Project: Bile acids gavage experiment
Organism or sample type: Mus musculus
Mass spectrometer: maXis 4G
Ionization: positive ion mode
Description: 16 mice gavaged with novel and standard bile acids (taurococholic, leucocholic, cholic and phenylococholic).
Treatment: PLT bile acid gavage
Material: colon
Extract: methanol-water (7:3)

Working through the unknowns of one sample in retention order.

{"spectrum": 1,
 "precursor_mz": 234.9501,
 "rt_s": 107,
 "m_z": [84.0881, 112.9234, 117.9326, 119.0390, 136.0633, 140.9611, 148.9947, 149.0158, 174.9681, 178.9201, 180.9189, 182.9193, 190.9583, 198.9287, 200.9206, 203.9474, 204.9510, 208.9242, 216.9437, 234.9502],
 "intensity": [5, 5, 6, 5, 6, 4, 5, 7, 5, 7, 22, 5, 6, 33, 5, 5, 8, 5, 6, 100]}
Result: Likely inorganic or metal-containing ion.

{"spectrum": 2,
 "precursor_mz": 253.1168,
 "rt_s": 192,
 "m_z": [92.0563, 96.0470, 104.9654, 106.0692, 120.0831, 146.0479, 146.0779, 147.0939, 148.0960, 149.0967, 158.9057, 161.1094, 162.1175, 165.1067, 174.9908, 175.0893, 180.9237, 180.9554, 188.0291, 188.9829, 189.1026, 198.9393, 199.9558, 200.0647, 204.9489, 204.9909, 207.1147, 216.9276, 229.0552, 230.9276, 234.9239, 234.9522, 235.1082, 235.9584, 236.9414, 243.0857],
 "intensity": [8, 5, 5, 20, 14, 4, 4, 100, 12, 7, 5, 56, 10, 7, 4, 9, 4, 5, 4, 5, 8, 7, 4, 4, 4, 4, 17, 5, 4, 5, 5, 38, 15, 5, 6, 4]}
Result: Ion formula probably C12H17N2O4+. A better scan would help confirm this. Much of the strong signal is not assigned to this ion.

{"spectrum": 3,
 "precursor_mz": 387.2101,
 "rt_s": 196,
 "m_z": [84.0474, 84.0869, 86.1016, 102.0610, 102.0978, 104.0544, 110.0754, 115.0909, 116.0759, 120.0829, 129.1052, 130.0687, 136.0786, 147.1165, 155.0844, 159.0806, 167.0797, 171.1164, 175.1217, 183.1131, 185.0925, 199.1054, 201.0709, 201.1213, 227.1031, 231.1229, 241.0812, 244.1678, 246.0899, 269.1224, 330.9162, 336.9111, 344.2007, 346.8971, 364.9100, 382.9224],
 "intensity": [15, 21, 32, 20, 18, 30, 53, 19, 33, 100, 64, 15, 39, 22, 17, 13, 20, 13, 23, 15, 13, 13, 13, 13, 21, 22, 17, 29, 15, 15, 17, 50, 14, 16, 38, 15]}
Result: No confident formula. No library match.

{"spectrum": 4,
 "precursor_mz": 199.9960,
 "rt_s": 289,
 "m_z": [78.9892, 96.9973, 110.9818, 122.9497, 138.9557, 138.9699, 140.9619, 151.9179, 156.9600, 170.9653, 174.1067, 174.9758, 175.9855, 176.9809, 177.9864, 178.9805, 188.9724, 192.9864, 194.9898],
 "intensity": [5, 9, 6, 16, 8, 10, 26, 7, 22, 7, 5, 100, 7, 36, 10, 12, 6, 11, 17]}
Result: Likely inorganic or metal-containing ion.

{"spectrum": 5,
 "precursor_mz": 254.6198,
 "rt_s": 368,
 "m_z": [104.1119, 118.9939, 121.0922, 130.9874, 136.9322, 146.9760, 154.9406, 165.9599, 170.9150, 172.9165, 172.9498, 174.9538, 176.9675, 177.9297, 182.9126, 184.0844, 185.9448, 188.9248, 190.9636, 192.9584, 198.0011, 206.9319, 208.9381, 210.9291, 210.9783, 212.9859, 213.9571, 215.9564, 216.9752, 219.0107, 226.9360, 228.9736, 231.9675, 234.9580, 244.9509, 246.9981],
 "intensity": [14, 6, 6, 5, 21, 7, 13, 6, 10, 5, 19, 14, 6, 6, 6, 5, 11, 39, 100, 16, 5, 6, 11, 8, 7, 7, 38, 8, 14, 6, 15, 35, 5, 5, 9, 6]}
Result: Likely inorganic or metal-containing ion.

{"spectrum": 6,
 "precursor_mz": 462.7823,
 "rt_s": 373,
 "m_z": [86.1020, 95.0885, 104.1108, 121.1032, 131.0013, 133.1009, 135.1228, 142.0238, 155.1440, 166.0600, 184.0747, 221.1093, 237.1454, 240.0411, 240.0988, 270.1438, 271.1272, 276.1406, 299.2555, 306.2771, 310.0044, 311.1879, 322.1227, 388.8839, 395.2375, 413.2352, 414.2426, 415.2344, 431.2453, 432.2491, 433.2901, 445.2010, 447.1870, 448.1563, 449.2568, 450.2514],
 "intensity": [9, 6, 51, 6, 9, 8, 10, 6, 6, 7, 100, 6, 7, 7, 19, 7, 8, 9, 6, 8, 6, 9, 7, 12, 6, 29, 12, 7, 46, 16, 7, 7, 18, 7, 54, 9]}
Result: No confident formula. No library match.

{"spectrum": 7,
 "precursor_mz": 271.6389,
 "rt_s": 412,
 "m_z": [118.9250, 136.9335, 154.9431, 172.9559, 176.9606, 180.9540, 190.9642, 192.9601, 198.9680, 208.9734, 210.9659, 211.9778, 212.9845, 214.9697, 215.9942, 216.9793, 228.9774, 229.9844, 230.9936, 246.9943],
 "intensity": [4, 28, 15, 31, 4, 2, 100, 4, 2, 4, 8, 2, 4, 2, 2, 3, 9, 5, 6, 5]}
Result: Likely inorganic or metal-containing ion.

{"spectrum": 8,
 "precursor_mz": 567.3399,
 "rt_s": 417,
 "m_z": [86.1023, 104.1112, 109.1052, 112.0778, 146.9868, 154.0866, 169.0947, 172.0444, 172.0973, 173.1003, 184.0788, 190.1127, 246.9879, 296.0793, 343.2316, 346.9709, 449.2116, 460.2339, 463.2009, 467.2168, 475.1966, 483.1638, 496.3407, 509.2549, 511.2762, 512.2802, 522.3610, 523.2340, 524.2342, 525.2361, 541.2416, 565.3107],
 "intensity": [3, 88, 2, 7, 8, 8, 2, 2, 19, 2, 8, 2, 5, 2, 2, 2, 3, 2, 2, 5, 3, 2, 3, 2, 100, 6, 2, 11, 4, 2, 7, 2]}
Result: No confident formula. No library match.

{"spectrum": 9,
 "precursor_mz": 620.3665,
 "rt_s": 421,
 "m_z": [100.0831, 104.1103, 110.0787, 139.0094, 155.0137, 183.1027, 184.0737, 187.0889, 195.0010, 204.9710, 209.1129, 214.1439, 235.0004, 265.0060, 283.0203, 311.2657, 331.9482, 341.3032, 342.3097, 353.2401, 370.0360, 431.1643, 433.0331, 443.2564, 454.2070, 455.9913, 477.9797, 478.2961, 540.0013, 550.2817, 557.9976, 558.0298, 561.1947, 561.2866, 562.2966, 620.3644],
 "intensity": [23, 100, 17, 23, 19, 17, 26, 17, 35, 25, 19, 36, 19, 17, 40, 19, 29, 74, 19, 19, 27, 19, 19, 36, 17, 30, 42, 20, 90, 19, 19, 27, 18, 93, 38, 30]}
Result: Ion formula probably C32H56NNaO7P+. This ion alone may not settle the call. Much of the strong signal is not assigned to this ion.

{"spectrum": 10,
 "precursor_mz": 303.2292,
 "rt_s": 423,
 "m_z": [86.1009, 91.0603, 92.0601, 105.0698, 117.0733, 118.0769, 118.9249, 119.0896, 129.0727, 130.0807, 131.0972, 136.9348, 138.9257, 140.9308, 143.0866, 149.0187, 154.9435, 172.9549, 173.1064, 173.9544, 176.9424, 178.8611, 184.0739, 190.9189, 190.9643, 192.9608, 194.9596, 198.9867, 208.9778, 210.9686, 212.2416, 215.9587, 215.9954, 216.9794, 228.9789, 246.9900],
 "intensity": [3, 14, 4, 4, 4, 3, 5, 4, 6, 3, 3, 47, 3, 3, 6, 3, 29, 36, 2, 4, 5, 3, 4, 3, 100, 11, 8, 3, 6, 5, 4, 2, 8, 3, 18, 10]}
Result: Ion formula C20H31O2+; adduct and structure open. A better scan would help confirm this. Much of the strong signal is not assigned to this ion.

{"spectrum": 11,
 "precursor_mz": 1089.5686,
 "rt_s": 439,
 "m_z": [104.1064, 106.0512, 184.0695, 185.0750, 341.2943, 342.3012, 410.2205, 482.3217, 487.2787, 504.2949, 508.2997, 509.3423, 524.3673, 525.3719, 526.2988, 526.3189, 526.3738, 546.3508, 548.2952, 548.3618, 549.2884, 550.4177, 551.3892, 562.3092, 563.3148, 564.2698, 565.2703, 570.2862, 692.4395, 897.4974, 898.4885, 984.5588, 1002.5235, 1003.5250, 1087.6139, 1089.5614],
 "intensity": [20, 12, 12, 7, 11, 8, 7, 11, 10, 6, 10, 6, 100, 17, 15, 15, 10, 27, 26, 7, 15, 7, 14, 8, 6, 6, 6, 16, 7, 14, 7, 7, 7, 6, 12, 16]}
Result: Ion formula probably C48H96KN2O18P2+. This ion alone may not settle the call. Much of the strong signal is not assigned to this ion.

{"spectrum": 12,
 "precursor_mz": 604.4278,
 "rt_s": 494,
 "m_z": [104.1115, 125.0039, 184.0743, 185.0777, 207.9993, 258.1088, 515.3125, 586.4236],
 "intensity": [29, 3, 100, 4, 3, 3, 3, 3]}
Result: Probably PC O-24:2, C32H62NO7P, as [M+H]+. A better scan would help confirm this.

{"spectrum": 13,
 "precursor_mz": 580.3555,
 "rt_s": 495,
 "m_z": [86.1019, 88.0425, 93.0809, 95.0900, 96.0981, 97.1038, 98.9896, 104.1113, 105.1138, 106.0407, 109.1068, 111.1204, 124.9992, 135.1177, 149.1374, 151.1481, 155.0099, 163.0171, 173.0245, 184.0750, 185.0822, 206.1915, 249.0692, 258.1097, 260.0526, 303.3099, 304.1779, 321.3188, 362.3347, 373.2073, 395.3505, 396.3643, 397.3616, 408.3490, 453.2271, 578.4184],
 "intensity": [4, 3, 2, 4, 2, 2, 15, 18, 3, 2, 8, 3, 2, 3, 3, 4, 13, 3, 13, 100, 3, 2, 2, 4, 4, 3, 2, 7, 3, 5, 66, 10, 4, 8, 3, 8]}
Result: C28H55NO9P+; most likely C28H54NO9P as [M+H]+. No structure assigned. Likely class: Glycerophospholipids. A better scan would help confirm this.
Assigned peaks: 408.3490 C25H46NO3+ | 260.0526 C6H15NO8P+ | 155.0099 C3H8O5P+

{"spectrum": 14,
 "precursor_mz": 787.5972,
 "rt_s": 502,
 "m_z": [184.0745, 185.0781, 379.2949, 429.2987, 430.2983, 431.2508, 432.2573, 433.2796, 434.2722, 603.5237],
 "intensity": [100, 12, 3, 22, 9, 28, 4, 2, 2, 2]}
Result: Ion formula probably C44H85NO8P+. Likely class: Glycerophospholipids. The selected precursor is its M+1 isotope peak.

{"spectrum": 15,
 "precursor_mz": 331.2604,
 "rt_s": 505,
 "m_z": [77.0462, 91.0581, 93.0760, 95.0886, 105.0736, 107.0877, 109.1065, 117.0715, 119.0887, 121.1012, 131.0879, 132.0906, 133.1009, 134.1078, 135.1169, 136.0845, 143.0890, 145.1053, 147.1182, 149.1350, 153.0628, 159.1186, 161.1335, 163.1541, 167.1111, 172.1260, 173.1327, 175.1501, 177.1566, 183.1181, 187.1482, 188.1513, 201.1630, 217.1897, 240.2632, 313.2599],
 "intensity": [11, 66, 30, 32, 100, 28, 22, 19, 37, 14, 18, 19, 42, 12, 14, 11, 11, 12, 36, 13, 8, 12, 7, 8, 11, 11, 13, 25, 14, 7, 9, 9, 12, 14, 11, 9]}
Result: Ion formula C22H35O2+; adduct and structure open. Much of the strong signal is not assigned to this ion.

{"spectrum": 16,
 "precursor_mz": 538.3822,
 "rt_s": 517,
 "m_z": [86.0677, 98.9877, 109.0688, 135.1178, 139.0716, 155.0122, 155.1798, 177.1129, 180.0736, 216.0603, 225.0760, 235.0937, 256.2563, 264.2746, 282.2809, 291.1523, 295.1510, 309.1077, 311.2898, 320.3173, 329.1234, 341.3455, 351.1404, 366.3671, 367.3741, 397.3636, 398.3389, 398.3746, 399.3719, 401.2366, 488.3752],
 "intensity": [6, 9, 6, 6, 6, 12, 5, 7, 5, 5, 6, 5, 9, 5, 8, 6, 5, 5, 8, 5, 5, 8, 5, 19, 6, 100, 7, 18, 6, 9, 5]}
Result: Ion formula probably C27H57NO7P+.
